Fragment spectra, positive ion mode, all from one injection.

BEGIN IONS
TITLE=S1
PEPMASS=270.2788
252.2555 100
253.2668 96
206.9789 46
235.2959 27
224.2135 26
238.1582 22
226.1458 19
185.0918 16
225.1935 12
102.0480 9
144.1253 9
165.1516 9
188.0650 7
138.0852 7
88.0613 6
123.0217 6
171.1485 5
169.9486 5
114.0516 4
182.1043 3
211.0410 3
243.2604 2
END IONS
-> Best ion formula, uncertain: C17H36NO+. A better scan would help confirm this. Much of the strong signal is not assigned to this ion. tR 39.3 min.

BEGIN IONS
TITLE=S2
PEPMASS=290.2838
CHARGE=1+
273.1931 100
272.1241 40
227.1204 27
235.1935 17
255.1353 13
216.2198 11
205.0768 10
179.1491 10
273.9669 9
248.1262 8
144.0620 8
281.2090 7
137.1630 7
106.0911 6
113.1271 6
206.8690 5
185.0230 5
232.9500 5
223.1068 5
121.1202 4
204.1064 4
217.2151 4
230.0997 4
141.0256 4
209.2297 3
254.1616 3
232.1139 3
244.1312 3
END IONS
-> Best ion formula, uncertain: C20H36N+. A better scan would help confirm this. Much of the strong signal is not assigned to this ion. tR 39.4 min.

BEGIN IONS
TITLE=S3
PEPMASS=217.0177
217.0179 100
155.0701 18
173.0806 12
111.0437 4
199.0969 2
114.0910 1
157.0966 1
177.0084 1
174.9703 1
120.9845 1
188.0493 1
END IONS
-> Small ions: 111.0437 C6H7O2+. tR 39.4 min.

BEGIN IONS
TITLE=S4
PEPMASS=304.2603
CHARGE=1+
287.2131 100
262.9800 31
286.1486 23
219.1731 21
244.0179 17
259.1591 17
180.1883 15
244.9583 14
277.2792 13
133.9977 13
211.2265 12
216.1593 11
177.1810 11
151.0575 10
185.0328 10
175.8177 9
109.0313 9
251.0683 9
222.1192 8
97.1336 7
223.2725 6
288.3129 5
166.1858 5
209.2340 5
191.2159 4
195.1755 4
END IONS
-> Composition C18H35NNaO+; not identified further. This ion alone may not settle the call. Much of the strong signal is not assigned to this ion. tR 39.4 min.

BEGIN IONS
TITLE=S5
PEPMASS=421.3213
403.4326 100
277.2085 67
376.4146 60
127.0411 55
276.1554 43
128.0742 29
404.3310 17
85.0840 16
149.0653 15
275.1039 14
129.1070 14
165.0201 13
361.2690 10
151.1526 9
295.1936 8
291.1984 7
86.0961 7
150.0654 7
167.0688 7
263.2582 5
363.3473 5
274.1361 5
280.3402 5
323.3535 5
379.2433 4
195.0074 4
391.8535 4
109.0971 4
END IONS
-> Small ions: 150.0654 C7H8N3O+, 86.0961 C5H12N+. tR 39.4 min.

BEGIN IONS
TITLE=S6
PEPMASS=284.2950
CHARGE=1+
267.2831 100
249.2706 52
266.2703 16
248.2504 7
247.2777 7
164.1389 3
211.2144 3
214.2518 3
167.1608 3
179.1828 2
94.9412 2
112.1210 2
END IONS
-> Best ion formula, uncertain: C18H38NO+. A better scan would help confirm this. Much of the strong signal is not assigned to this ion. tR 39.6 min.

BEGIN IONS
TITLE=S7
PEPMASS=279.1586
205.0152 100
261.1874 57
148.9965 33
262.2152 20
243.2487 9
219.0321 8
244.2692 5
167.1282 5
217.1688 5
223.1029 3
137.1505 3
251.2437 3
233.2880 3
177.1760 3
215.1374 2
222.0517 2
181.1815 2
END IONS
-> Composition C16H23O4+; not identified further. A better scan would help confirm this. Much of the strong signal is not assigned to this ion. tR 39.6 min.

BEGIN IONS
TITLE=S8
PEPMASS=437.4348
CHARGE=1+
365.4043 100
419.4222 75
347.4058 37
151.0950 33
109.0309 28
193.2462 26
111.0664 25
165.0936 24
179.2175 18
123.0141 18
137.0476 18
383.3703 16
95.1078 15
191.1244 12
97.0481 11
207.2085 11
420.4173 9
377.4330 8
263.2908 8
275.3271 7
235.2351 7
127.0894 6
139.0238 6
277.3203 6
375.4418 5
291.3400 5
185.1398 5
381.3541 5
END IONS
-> Composition C29H57O2+; not identified further. A better scan would help confirm this. Much of the strong signal is not assigned to this ion. tR 39.6 min.

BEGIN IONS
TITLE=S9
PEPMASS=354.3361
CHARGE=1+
284.3308 100 C19H42N+ loss of C3H2O2
103.0751 9 C5H11O2+
102.0547 3
END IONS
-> Ion C22H44NO2+, likely [M+H]+ of C22H43NO2; structure open. Estimated probability 0.73. tR 39.6 min.

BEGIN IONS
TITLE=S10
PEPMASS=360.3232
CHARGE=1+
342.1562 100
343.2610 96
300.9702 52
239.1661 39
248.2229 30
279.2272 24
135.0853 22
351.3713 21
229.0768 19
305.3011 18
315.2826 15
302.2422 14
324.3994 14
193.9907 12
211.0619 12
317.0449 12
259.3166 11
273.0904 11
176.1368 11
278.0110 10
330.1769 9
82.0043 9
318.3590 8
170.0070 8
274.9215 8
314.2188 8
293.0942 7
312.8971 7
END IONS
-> Composition C22H43NNaO+; not identified further. This ion alone may not settle the call. Much of the strong signal is not assigned to this ion. tR 39.9 min.

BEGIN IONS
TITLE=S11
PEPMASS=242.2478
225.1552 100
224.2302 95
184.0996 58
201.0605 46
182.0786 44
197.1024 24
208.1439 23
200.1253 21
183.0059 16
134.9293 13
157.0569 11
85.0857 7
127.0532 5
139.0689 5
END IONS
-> Best ion formula, uncertain: C15H32NO+. A better scan would help confirm this. Much of the strong signal is not assigned to this ion. tR 39.9 min.

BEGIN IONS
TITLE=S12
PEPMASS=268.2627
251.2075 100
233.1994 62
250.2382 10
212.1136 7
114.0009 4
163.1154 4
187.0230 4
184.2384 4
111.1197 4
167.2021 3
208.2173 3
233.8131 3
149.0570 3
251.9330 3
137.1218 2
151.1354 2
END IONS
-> Composition C17H34NO+; not identified further. A better scan would help confirm this. Much of the strong signal is not assigned to this ion. tR 40.0 min.

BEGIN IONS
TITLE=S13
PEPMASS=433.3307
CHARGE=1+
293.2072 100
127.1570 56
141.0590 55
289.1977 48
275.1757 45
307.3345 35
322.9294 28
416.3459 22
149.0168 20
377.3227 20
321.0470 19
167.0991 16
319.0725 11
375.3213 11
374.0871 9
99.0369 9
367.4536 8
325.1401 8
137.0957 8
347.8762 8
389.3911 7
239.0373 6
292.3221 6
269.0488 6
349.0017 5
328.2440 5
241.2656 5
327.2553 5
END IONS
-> Best ion formula, uncertain: C27H45O4+. A better scan would help confirm this. Much of the strong signal is not assigned to this ion. tR 40.1 min.

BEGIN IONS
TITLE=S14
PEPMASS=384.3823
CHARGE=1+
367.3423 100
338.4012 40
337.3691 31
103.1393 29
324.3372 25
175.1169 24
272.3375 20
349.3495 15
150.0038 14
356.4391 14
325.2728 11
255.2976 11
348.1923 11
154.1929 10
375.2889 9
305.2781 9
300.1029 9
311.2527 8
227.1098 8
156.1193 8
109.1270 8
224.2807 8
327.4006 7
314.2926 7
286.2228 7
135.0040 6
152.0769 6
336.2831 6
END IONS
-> Composition C24H50NO2+; not identified further. Much of the strong signal is not assigned to this ion. tR 40.1 min.

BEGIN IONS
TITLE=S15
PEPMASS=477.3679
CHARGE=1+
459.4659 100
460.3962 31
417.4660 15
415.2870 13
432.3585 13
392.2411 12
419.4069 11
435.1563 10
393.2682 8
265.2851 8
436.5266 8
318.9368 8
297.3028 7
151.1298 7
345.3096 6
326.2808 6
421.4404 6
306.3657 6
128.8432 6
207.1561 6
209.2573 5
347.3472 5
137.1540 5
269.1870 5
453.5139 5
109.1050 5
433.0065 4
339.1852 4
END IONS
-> Best ion formula, uncertain: C28H49N2O4+. A better scan would help confirm this. Much of the strong signal is not assigned to this ion. tR 40.2 min.

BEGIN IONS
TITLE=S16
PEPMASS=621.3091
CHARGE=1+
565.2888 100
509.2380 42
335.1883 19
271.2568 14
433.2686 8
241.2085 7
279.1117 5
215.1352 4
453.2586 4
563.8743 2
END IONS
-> Composition C33H51O7P2+; not identified further. A better scan would help confirm this. tR 40.3 min.

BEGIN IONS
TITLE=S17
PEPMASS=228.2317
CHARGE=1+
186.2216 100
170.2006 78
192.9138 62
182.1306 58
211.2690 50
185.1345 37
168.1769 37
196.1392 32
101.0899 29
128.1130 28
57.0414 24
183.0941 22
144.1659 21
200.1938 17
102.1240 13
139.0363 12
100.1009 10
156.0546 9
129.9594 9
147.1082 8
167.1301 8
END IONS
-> Best ion formula, uncertain: C14H30NO+. Much of the strong signal is not assigned to this ion. tR 40.3 min.

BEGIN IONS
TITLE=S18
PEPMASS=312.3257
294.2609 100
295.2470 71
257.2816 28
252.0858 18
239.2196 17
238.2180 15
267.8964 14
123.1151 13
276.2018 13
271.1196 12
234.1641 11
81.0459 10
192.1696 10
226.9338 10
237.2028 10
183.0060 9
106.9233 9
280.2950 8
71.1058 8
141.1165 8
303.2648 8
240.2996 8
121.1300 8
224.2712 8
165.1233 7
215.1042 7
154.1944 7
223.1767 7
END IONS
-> Best ion formula, uncertain: C20H42NO+. A better scan would help confirm this. Much of the strong signal is not assigned to this ion. tR 40.4 min.

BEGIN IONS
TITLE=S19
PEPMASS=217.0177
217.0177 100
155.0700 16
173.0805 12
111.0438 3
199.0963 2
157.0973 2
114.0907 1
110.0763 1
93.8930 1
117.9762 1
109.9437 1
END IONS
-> Small ions: 111.0438 C6H7O2+. tR 40.4 min.

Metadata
Organism or sample type: Homo sapiens
Mass spectrometer: LTQ Orbitrap Velos
Study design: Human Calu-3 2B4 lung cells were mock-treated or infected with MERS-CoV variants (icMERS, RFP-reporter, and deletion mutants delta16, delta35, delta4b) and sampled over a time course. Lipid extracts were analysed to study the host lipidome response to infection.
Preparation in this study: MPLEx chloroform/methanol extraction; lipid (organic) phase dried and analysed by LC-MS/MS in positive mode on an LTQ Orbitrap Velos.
Sample metadata: method: lipidomics, positive mode; time: 7 hours; material: Calu-3 2B4 cells; treatment: MERS-CoV delta16 mutant infection
Title: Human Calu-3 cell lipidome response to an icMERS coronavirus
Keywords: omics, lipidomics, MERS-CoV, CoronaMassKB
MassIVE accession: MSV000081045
